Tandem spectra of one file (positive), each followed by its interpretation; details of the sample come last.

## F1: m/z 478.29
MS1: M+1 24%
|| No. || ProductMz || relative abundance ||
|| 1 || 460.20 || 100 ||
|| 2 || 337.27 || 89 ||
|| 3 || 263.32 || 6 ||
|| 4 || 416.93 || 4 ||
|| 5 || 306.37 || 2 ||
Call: Ion formula probably C23H45NO7P+. This scan alone may not settle the call. It comes off at 37.8 min. Collision energy 35.

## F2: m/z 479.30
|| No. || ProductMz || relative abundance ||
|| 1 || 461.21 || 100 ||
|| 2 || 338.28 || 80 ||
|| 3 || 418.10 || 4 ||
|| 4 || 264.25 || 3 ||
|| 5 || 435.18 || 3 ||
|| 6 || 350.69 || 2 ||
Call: Ion formula probably C23H45NO7P+. What was isolated is the M+1 isotope of that ion. It comes off at 37.8 min. Collision energy 35.

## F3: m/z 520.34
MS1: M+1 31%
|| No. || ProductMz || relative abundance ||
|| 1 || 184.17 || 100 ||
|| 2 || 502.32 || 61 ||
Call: Ion formula probably C26H51NO7P+. This scan alone may not settle the call. It comes off at 38.7 min. Collision energy 35.

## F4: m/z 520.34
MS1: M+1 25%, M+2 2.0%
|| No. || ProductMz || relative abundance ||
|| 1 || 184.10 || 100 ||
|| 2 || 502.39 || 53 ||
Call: Ion formula probably C26H51NO7P+. This scan alone may not settle the call. (p = 0.69). It comes off at 38.7 min. Collision energy 35.

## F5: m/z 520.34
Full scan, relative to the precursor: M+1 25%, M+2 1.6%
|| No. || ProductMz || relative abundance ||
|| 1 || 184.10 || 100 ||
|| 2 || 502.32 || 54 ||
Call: Ion formula probably C26H51NO7P+. This scan alone may not settle the call. It comes off at 38.8 min. Collision energy 35.

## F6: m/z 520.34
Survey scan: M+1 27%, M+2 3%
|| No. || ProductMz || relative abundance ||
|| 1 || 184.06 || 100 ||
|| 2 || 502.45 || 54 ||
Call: A weak lead: LPC 18:2, C26H50NO7P, [M+H]+. This scan alone may not settle the call. (p = 0.65). It comes off at 38.8 min. Collision energy 35.

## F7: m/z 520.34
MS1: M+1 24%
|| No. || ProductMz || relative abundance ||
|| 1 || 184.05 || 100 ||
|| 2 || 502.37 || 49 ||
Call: Ion formula probably C26H51NO7P+. This scan alone may not settle the call. It comes off at 38.8 min. Collision energy 35.

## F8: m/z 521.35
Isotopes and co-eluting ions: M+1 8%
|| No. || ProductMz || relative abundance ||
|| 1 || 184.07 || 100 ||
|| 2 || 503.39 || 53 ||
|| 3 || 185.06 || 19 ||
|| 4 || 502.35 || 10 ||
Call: Ion formula probably C26H51NO7P+. What was isolated is the M+1 isotope of that ion. It comes off at 38.8 min. Collision energy 35.

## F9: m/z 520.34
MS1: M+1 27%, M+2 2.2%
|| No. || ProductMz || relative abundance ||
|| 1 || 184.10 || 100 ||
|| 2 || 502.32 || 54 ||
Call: Ion formula probably C26H51NO7P+. This scan alone may not settle the call. (p = 0.70). It comes off at 38.8 min. Collision energy 35.

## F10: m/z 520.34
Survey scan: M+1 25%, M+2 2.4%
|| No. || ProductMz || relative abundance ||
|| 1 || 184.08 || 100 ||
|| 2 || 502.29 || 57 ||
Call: Ion formula probably C26H51NO7P+. This scan alone may not settle the call. It comes off at 38.9 min. Collision energy 35.

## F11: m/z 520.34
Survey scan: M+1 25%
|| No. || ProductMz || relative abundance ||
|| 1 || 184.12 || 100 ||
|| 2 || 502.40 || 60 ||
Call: Ion formula probably C26H51NO7P+. This scan alone may not settle the call. It comes off at 38.9 min. Collision energy 35.

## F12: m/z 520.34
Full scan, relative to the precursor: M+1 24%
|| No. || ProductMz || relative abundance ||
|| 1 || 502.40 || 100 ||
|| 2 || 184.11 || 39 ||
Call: Ion formula probably C26H51NO7P+. This scan alone may not settle the call. It comes off at 39.6 min. Collision energy 35.

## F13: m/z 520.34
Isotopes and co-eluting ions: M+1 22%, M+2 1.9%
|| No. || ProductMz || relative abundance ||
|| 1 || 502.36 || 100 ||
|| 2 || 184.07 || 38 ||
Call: Ion formula probably C26H51NO7P+. This scan alone may not settle the call. It comes off at 39.6 min. Collision energy 35.

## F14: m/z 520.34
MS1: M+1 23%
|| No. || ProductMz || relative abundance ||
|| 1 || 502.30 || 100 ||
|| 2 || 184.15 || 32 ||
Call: Ion formula probably C26H51NO7P+. This scan alone may not settle the call. (p = 0.69). It comes off at 39.6 min. Collision energy 35.

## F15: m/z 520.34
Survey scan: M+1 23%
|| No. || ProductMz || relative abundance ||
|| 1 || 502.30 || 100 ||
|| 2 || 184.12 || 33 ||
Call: Ion formula probably C26H51NO7P+. This scan alone may not settle the call. (p = 0.70). It comes off at 39.7 min. Collision energy 35.

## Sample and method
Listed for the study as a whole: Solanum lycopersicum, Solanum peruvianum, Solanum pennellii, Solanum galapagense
Instrument: LTQ-FT (Thermo Fisher Scientific)
Sample: cultivar: LA1777; tissue: fruit; organism: Solanum habrochaites
Dataset: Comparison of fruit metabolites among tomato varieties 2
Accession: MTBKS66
